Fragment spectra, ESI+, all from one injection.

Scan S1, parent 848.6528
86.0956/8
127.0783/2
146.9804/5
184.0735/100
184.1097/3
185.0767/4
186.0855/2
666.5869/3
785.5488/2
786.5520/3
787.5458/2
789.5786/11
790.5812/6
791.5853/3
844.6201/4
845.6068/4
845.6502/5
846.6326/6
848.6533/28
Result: Ion formula probably C50H91NO7P+. A better scan would help confirm this. It comes off at 526 s.

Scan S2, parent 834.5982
146.9819/5
164.0011/3
184.0727/100
184.1154/2
185.0760/8
186.0741/2
228.1389/2
231.2101/2
299.1984/3
354.3127/3
364.1645/3
496.4040/2
537.2365/3
575.4954/9
577.5038/4
629.5532/4
649.5147/5
651.5231/6
651.8842/3
652.5276/7
652.6054/8
690.6165/3
693.5201/2
720.5816/4
773.5003/2
773.5567/3
775.4818/3
775.5262/6 C45H76O8P+ (loss of C3H9N)
776.5328/5
776.5760/4
777.4983/2
777.5972/3
778.5945/3
779.5169/2
832.5754/8
834.5986/23 C48H85NO8P+ precursor
Result: Likely formula C48H84NO8P ([M+H]+, ion C48H85NO8P+). Likely class: Glycerophospholipids. It comes off at 526 s.

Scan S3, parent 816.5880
146.9819/7 C2H5NaO4P+
184.0731/100
185.0744/8
611.5381/4 C41H71O3+
629.5404/2
633.5261/5
634.5286/3
757.5139/24 C43H75NaO7P+ (loss of C3H9N)
758.5172/9
759.5303/11
760.5332/5
761.5385/5 C43H79NaO7P+ (loss of C3H5N)
813.6182/3
816.5885/19 C46H84NNaO7P+ precursor
Result: Ion formula probably C46H84NNaO7P+. It comes off at 535 s.

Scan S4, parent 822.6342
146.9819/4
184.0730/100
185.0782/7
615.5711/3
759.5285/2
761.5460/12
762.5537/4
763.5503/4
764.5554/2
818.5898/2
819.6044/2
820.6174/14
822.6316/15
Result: Likely the lipid PC O-40:5 (C48H88NO7P, [M+H]+). A better scan would help confirm this. It comes off at 535 s.

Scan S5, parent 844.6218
146.9826/13 C4H4O4P+
184.0722/100
185.0741/10
186.0747/2
187.1487/3
313.2636/3
632.3146/2
639.5925/3
643.6022/2
659.5332/3
661.5571/9
661.6184/2
662.5416/4
665.5880/3
783.5187/4
783.5391/4
784.5368/7
785.5516/15
786.5467/8
787.5609/3
787.6104/3
789.5780/10 C47H82O7P+ (loss of CH6NNa)
790.5874/3
842.6066/10
844.6209/19 C48H88NNaO7P+ precursor
Result: Ion formula probably C48H88NNaO7P+. It comes off at 535 s.

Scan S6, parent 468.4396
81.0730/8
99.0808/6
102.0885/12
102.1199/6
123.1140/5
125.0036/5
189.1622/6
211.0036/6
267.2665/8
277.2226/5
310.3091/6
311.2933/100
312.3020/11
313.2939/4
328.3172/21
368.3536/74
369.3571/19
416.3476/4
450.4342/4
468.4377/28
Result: The ion is C29H58NO3+. A better scan would help confirm this. It comes off at 537 s.

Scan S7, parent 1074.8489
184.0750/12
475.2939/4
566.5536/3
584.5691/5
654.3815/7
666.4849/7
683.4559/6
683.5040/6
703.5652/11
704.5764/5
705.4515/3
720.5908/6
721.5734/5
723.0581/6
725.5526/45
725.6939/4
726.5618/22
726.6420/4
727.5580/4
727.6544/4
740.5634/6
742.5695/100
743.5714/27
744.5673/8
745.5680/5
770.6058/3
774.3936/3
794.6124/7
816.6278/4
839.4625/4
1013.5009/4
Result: Ion formula probably C71H112NO6+. It comes off at 539 s.

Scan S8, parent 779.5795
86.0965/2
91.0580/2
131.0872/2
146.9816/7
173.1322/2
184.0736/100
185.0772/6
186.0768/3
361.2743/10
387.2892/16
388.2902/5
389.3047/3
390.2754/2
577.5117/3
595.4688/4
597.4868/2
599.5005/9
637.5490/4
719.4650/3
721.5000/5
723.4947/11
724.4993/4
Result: Ion formula probably C45H81NO7P+. What was isolated is the M+1 isotope of that ion. It comes off at 541 s.

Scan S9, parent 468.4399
84.0825/3
102.0892/11
109.0970/2
184.1672/4
229.1472/2
311.2944/59 C20H39O2+ (loss of C9H19NO)
312.2974/10
313.3071/2
328.3182/11 C20H42NO2+ (loss of C9H16O)
329.3253/3
368.3509/100 C23H46NO2+ (loss of C6H12O)
369.3542/23
412.3723/3
468.4386/31 C29H58NO3+ precursor
Result: [M+H]+ of C29H57NO3; a weak lead is CCCCCCCCCCCCCCCCCC(=O)OCCN1C(C)(C)CC(O)CC1(C)C or something close to it. Likely class: Fatty Acyls. A better scan would help confirm this. It comes off at 542 s.
Ranked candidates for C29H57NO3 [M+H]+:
- CCCCCCCCCCCCCCCCCC(=O)OCCN1C(C)(C)CC(O)CC1(C)C: 70%
- something else: 30%

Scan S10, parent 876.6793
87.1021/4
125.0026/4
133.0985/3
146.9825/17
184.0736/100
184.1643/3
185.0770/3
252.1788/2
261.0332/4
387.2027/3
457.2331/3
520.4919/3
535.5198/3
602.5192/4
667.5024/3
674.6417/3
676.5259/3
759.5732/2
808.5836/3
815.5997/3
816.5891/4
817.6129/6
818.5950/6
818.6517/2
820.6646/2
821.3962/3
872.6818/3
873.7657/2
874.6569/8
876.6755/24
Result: Ion formula probably C52H95NO7P+. A better scan would help confirm this. It comes off at 545 s.

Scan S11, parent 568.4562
84.0777/6
119.9487/6
123.1192/16
248.0943/5
282.2773/7 C18H36NO+
284.2853/4
300.1251/4
310.3143/5
311.2933/46 C20H39O2+
313.2751/4
328.3426/5
355.2988/5
368.3516/100 C23H46NO2+
369.3502/16
394.3638/4
432.1899/5
549.3658/4
568.4594/16 C33H62NO6+ precursor
Result: Likely formula C33H61NO6 ([M+H]+, ion C33H62NO6+). A better scan would help confirm this. It comes off at 546 s.
Ranked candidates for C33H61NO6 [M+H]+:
- CCCCCCCCCCCCCCCCCC(=O)OCCN1C(C)(C)CC(OC(=O)CCC(=O)O)CC1(C)C (in silico): 18%
- something else: 82%

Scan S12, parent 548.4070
86.1229/4
111.1085/2
124.0170/3
250.2459/3
264.2655/7
350.3747/3
359.3790/3
376.3926/100 C26H50N+ (loss of C3H9O6P)
376.4479/3
377.3456/5
377.4028/7
378.3963/5
394.4036/42 C26H52NO+ (loss of C3H7O5P)
395.4030/10
456.3511/3
474.3723/12
475.3738/10
485.2133/2
530.4032/8
548.4062/16 C29H59NO6P+ precursor
Result: Likely the lipid LPE O-24:2 (C29H58NO6P, [M+H]+). A better scan would help confirm this. It comes off at 557 s.

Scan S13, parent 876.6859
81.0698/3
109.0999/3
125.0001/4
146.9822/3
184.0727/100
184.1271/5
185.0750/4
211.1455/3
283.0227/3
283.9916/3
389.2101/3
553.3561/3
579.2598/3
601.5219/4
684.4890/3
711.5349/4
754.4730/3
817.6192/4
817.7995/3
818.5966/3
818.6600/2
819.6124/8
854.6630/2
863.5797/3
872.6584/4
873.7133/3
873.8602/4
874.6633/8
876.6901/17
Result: A weak lead: PC O-44:6, C52H94NO7P, [M+H]+. A better scan would help confirm this. It comes off at 557 s.

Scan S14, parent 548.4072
95.0494/3
97.0882/2
98.9839/2
123.1169/3
155.0095/8 C3H8O5P+
171.1303/3
173.0140/3
184.0704/6
217.1636/2
250.2527/3
251.2578/2
264.2652/4
266.2862/2
276.9927/3
294.3026/3
307.2760/2
320.3292/2
376.3936/100 C26H50N+ (loss of C3H9O6P)
377.3957/36
378.3961/2
379.4219/3
380.4143/2
394.4035/54 C26H52NO+ (loss of C3H7O5P)
395.4098/7
445.3286/2
474.3698/22 C26H53NO4P+ (loss of C3H6O2)
530.3995/11
530.5118/3
548.4051/10 C29H59NO6P+ precursor
Result: Likely the lipid LPE O-24:2 (C29H58NO6P, [M+H]+). It comes off at 558 s.

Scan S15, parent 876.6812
86.0945/5
184.0730/100
205.0387/4
262.0476/3
306.9973/3
323.1463/4
345.0327/3
379.1860/3
437.2530/3
486.3353/3
510.2748/2
519.4733/3
538.3334/3
548.4160/2
602.5043/3
605.5966/3
617.5730/4
719.5635/3
744.4938/3
760.5752/3
762.9494/4
809.6154/3
815.5991/3
817.6078/9 C49H86O7P+ (loss of C3H9N)
819.6270/3
820.6130/2
873.6226/3
874.6696/16
874.7450/4
876.6766/18
Result: Likely formula C52H94NO7P ([M+H]+, ion C52H95NO7P+). Likely class: Glycerophospholipids. It comes off at 558 s.

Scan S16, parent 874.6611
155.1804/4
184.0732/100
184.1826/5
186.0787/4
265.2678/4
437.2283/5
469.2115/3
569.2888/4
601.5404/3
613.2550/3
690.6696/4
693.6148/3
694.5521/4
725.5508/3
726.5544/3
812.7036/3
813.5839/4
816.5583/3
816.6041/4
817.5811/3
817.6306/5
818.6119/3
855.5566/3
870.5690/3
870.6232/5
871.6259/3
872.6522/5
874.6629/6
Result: A weak lead: PC O-44:8, C52H90NO7P, [M+H]+. What was isolated is the M+2 isotope of that ion. It comes off at 562 s.

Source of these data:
Species: Homo sapiens
Mass spectrometer: maXis
Preparation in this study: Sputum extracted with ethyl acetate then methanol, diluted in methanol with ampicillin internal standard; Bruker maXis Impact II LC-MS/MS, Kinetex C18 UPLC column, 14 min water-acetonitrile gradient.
This injection: material: sputum; extract: ethyl acetate and methanol; clinical group: cystic fibrosis; method: Bruker maXis Impact II, C18 reversed-phase LC-MS/MS
Project: Longitudinal CF Sputum Samples
Tags: Cystic Fibrosis
MassIVE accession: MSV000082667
